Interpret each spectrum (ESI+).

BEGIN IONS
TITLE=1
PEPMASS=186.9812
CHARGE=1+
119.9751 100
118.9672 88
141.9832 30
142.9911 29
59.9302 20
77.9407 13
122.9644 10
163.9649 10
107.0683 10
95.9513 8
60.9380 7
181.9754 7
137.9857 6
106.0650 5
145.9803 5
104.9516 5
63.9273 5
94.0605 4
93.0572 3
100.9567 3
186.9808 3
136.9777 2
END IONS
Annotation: Reads as inorganic or metal-containing ion. Retention 19.1 min.

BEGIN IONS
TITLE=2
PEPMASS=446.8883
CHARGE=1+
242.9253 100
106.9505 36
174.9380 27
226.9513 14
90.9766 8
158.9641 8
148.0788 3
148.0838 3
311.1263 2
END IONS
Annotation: Reads as inorganic or metal-containing ion. Retention 19.1 min.

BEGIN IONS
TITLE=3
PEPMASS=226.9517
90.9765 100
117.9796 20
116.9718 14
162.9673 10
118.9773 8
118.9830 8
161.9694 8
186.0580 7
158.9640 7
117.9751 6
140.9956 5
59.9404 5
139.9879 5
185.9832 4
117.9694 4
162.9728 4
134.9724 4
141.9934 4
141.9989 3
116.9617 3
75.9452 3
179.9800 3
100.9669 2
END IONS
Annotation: Reads as inorganic or metal-containing ion. Retention 19.1 min.

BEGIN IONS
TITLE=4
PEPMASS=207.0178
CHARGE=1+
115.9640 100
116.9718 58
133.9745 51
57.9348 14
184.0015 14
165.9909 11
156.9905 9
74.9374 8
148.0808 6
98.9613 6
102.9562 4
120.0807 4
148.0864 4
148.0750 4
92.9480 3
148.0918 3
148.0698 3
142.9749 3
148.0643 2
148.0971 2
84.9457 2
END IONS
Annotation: Reads as inorganic or metal-containing ion. Retention 19.1 min.

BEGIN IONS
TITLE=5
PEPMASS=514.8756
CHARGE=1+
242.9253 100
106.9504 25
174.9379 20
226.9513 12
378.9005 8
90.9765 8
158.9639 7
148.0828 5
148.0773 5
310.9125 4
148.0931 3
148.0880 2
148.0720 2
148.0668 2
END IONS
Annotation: Reads as inorganic or metal-containing ion. Retention 19.1 min.

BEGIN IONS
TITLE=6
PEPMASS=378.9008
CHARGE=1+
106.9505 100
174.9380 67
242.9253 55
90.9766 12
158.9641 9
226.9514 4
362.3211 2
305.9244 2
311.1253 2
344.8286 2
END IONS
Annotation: Reads as inorganic or metal-containing ion. Retention 19.1 min.

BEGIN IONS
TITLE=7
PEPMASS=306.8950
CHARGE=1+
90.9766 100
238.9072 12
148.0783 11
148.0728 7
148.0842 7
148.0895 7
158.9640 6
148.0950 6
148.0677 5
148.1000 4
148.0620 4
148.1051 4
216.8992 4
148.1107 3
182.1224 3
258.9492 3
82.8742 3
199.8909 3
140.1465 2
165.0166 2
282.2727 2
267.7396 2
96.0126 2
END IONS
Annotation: Reads as inorganic or metal-containing ion. This scan alone may not settle the call. Retention 19.1 min.

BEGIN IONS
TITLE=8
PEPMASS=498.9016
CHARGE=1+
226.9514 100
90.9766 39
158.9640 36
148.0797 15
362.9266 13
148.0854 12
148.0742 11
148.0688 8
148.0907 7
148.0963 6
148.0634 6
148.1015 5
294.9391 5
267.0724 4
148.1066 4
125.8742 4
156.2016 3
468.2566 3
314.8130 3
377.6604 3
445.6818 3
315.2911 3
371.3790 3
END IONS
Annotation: Reads as inorganic or metal-containing ion. Retention 19.1 min.

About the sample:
Organism: Escherichia coli
Acquired on: Orbitrap Fusion Lumos
Preparation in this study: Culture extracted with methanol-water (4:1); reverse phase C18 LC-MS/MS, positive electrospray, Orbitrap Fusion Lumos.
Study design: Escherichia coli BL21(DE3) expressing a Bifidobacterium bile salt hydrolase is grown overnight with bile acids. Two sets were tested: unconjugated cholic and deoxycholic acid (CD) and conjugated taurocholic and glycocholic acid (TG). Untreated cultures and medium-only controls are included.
Strain: BL21(DE3)
Method: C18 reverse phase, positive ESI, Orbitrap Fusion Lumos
Treatment: untreated
Extract: methanol-water (4:1)
Genotype: expressing Bifidobacterium bile salt hydrolase
Bile acid set: unconjugated (CD)
Material: bacterial culture
Data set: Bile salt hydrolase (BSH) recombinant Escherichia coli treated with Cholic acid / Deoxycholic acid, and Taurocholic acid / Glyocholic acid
